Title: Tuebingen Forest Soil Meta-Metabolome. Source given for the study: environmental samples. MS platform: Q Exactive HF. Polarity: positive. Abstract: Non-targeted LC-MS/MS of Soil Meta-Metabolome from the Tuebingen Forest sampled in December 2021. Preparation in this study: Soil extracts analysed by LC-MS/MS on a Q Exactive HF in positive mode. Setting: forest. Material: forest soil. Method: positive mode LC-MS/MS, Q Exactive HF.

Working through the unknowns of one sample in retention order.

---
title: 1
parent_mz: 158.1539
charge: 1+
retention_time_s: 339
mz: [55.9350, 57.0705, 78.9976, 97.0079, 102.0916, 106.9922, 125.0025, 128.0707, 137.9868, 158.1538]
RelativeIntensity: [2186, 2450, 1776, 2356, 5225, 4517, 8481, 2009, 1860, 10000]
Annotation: Composition C9H20NO+; not identified further.

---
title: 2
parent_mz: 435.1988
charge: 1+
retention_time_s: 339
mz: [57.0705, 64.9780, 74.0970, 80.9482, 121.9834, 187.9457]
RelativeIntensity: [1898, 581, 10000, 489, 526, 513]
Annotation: Composition C21H32NaO8+; not identified further. This ion alone may not settle the call. Much of the strong signal is not assigned to this ion.

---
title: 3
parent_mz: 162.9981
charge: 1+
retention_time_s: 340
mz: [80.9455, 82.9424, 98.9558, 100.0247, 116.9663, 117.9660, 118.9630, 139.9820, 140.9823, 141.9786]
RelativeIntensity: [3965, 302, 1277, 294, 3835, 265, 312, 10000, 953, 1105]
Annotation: Reads as inorganic or metal-containing ion.

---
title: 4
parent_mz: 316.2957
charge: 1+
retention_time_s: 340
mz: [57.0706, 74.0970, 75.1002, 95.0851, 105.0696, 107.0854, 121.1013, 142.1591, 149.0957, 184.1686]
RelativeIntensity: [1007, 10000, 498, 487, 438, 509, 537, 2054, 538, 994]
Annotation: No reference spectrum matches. Tentative formulas, best first: C17H38N3O2+ (69% of fragment height). Low-mass fragments fit 142.1591 C9H20N+, 107.0854 C8H11+, 74.0970 C4H12N+.

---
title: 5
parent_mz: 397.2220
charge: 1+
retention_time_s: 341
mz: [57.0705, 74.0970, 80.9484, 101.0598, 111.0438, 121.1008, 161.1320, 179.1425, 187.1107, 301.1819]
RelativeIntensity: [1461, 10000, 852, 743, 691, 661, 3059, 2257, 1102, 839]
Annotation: Best ion formula, uncertain: C21H33O7+. A better scan would help confirm this. Much of the strong signal is not assigned to this ion.

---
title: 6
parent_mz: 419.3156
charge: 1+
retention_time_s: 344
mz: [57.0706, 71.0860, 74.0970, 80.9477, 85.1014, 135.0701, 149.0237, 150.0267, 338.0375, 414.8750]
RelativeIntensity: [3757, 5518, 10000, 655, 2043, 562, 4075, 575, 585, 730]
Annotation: C26H43O4+; most likely C26H42O4 as [M+H]+. No structure assigned.
Ranked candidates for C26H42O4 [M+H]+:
  0.30 Diisononyl phthalate, CC(C)CCCCCCOC(=O)c1ccccc1C(=O)OCCCCCCC(C)C
  0.06 Bis(3,5,5-trimethylhexyl) phthalate, CC(CCOC(=O)c1ccccc1C(=O)OCCC(C)CC(C)(C)C)CC(C)(C)C
  0.03 CC(C)CCCCCCCOC(=O)c1ccccc1C(=O)OCCCCCC(C)C
  0.61 other
Peak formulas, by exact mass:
  57.0706 C4H9+
  71.0860 C5H11+
  85.1014 C6H13+
  149.0237 C8H5O3+

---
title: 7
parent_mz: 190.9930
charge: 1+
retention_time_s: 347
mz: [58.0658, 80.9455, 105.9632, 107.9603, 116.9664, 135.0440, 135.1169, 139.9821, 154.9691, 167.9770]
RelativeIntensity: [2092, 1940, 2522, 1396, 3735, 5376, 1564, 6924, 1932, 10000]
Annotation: Reads as inorganic or metal-containing ion.

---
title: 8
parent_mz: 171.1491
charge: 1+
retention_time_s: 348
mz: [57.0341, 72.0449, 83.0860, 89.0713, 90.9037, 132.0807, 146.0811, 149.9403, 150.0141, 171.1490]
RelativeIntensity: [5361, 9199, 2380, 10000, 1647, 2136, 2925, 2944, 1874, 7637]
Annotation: C9H19N2O+; most likely C9H18N2O as [M+H]+. No structure assigned.
Peak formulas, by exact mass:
  57.0341 C3H5O+
  72.0449 C3H6NO+ (loss of C6H13N)
  83.0860 C6H11+ (loss of C3H8N2O)
  89.0713 C3H9N2O+ (loss of C6H10)
  171.1490 precursor

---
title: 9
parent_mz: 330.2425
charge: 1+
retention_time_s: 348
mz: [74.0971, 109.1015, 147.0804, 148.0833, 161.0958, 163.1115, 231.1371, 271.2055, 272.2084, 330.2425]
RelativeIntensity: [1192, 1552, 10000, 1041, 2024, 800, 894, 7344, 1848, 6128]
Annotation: Best ion formula, uncertain: C21H32NO2+.
Peak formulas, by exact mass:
  74.0971 C4H12N+
  109.1015 C8H13+
  147.0804 C10H11O+
  161.0958 C11H13O+
  163.1115 C11H15O+
  271.2055 C19H27O+ (loss of C2H5NO)
  330.2425 precursor

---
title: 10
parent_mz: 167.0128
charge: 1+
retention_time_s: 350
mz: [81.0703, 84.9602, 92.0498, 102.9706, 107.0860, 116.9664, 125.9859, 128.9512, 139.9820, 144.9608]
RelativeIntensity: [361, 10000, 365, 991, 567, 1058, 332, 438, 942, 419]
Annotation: Reads as inorganic or metal-containing ion.

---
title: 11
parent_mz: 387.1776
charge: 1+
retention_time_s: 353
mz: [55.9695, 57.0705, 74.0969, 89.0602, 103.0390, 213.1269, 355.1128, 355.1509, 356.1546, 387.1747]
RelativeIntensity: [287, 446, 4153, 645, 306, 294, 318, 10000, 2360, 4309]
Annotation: Best ion formula, uncertain: C20H28NaO6+.

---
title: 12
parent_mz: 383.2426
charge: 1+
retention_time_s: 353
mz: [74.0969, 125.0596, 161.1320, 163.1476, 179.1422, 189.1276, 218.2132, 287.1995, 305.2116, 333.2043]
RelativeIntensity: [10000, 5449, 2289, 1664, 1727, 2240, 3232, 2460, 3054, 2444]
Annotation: C21H35O6+; most likely C21H34O6 as [M+H]+. No structure assigned.

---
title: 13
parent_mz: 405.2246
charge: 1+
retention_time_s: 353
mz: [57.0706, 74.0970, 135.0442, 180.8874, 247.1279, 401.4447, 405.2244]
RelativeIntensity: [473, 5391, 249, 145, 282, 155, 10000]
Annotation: Composition C21H34NaO6+; not identified further. A better scan would help confirm this.

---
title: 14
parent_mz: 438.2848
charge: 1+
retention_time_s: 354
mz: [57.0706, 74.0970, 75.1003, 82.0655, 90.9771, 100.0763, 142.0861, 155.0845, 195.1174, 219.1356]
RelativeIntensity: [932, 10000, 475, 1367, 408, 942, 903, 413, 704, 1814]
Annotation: Best ion formula, uncertain: C24H40NO6+.
Peak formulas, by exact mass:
  57.0706 C4H9+
  74.0970 C4H12N+
  82.0655 C5H8N+
  100.0763 C5H10NO+
  142.0861 C7H12NO2+
  195.1174 C15H15+

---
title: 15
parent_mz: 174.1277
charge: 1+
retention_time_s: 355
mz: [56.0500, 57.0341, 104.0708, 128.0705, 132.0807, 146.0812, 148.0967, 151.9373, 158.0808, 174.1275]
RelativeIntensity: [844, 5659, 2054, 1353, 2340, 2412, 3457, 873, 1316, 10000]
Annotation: Best ion formula, uncertain: C12H16N+. Much of the strong signal is not assigned to this ion.

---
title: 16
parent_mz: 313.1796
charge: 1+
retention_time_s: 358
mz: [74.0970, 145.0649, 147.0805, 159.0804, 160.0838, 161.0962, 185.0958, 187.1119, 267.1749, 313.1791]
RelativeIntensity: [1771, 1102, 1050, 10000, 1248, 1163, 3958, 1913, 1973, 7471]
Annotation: C20H25O3+; most likely C20H24O3 as [M+H]+. No structure assigned.
Ranked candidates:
  0.09 C=C(C)c1ccc2c(c1)C(=O)CC1C(C)(C(=O)O)CCCC21C as [M+H]+ (in silico)
  0.08 15-Hydroxy-7-oxodehydroabietic acid, CC(C)(O)c1ccc2c(c1)C(=O)CC1C(C)(C(=O)O)CCCC21C as [M+H-H2O]+
  0.83 other
Peak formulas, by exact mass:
  145.0649 C10H9O+
  147.0805 C10H11O+
  159.0804 C11H11O+
  161.0962 C11H13O+
  185.0958 C13H13O+
  187.1119 C13H15O+
  267.1749 C19H23O+ (loss of CH2O2)
  313.1791 precursor

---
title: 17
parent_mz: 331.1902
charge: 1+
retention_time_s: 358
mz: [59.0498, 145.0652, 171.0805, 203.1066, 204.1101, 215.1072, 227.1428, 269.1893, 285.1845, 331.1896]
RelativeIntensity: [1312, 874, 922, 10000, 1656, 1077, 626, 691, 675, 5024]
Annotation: Tentatively 15-Hydroxy-7-oxodehydroabietic acid, CC(C)(O)c1ccc2c(c1)C(=O)CC1C(C)(C(=O)O)CCCC21C (C20H26O4, [M+H]+).
Ranked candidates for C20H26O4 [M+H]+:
  0.60 15-Hydroxy-7-oxodehydroabietic acid, CC(C)(O)c1ccc2c(c1)C(=O)CC1C(C)(C(=O)O)CCCC21C
  0.40 other
Peak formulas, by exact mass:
  59.0498 C3H7O+
  145.0652 C10H9O+
  171.0805 C12H11O+
  203.1066 C13H15O2+
  215.1072 C14H15O2+
  227.1428 C16H19O+
  285.1845 C19H25O2+ (loss of CH2O2)
  331.1896 precursor

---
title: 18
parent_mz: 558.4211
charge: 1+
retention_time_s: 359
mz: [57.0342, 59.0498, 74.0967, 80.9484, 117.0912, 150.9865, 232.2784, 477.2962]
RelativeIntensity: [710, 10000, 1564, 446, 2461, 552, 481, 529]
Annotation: [M+NH4]+ of C27H56O10, probably PPG (9), CC(O)COC(C)COC(C)COC(C)COC(C)COC(C)COC(C)COC(C)COC(C)CO. Likely class: Organooxygen compounds.
Ranked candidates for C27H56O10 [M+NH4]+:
  0.85 PPG (9), CC(O)COC(C)COC(C)COC(C)COC(C)COC(C)COC(C)COC(C)COC(C)CO
  0.15 other
Peak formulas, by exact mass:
  57.0342 C3H5O+
  59.0498 C3H7O+
  117.0912 C6H13O2+

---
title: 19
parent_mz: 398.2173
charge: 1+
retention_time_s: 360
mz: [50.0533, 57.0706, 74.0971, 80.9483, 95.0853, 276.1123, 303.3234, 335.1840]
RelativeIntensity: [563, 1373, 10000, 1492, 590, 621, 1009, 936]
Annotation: Best ion formula, uncertain: C20H32NO7+.
Peak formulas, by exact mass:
  57.0706 C4H9+
  74.0971 C4H12N+
  95.0853 C7H11+

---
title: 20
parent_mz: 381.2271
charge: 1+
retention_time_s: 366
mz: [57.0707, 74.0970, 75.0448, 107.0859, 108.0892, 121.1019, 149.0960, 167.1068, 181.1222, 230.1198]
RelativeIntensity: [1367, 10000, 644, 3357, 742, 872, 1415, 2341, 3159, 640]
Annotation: C21H33O6+; most likely C21H32O6 as [M+H]+. No structure assigned. A better scan would help confirm this.
Peak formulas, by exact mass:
  57.0707 C4H9+
  75.0448 C3H7O2+
  107.0859 C8H11+
  149.0960 C10H13O+
  167.1068 C10H15O2+
  181.1222 C11H17O2+

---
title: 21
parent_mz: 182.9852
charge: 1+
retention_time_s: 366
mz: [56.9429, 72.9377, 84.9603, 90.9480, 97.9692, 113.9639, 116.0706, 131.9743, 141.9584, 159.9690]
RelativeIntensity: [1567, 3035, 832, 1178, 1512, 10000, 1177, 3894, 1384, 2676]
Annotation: Reads as inorganic or metal-containing ion.

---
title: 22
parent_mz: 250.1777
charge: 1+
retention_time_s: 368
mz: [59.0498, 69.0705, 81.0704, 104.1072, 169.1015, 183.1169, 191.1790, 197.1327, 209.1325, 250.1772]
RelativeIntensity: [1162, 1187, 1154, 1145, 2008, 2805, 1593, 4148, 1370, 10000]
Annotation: Composition C13H25NNaO2+; not identified further. This ion alone may not settle the call.

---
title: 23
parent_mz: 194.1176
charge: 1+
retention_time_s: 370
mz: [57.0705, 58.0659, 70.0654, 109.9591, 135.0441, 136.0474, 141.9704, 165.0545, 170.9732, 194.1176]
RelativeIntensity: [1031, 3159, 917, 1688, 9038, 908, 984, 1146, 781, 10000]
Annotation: C11H16NO2+; most likely C11H15NO2 as [M+H]+. No structure assigned.
Peak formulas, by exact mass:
  57.0705 C4H9+
  58.0659 C3H8N+
  70.0654 C4H8N+
  135.0441 C8H7O2+ (loss of C3H9N)
  194.1176 precursor

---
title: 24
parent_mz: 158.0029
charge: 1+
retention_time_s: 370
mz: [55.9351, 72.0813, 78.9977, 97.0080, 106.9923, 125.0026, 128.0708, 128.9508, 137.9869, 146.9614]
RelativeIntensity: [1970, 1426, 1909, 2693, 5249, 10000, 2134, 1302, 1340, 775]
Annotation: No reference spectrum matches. Formula: undetermined.

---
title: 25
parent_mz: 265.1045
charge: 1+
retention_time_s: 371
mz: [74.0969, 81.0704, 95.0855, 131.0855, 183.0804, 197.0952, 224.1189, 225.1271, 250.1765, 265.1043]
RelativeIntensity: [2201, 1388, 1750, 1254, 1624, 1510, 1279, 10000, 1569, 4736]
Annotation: Best ion formula, uncertain: C12H18NaO5+. This ion alone may not settle the call. Much of the strong signal is not assigned to this ion.

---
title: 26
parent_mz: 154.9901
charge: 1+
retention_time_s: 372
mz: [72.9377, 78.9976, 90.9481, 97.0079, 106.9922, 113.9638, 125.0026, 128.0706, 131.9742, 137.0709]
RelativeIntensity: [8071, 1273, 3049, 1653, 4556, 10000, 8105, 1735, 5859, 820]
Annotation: Probably not a sample metabolite as such: iron adduct ion, FeC4H7N2O+.

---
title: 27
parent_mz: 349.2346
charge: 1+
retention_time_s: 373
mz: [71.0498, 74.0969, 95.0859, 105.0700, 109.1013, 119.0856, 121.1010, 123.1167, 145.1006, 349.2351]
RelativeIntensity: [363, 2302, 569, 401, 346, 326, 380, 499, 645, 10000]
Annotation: Best ion formula, uncertain: C19H34NaO4+. This ion alone may not settle the call.
Peak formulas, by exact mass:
  71.0498 C4H7O+
  95.0859 C7H11+
  105.0700 C8H9+
  109.1013 C8H13+
  119.0856 C9H11+
  123.1167 C9H15+
  145.1006 C11H13+
  349.2351 precursor

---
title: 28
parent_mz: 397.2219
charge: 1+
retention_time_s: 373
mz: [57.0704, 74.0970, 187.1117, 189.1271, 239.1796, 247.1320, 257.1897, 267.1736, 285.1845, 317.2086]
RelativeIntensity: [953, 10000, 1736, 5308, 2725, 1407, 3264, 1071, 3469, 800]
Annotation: Composition C21H33O7+; not identified further. This ion alone may not settle the call.
Peak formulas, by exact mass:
  57.0704 C4H9+
  187.1117 C13H15O+
  189.1271 C13H17O+
  239.1796 C18H23+
  257.1897 C18H25O+
  285.1845 C19H25O2+

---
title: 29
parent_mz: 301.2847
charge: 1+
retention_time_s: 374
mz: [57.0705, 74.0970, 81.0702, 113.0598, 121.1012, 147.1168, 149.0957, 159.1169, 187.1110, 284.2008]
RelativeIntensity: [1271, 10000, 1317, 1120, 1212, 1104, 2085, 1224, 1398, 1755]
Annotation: Best ion formula, uncertain: C17H37N2O2+. A better scan would help confirm this.
Peak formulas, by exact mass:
  57.0705 C4H9+
  74.0970 C4H12N+
  81.0702 C6H9+
  113.0598 C6H9O2+
  147.1168 C11H15+
  149.0957 C10H13O+
  159.1169 C12H15+

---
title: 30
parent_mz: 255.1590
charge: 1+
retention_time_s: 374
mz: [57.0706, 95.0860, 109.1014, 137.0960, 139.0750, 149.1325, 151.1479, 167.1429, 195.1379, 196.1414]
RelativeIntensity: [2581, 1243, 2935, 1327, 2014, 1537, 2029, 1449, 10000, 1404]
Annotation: C14H23O4+; most likely C14H22O4 as [M+H]+. No structure assigned.
Peak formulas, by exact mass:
  57.0706 C4H9+
  95.0860 C7H11+
  109.1014 C8H13+
  137.0960 C9H13O+
  139.0750 C8H11O2+
  149.1325 C11H17+
  151.1479 C11H19+
  167.1429 C11H19O+ (loss of C3H4O3)
  195.1379 C12H19O2+ (loss of C2H4O2)
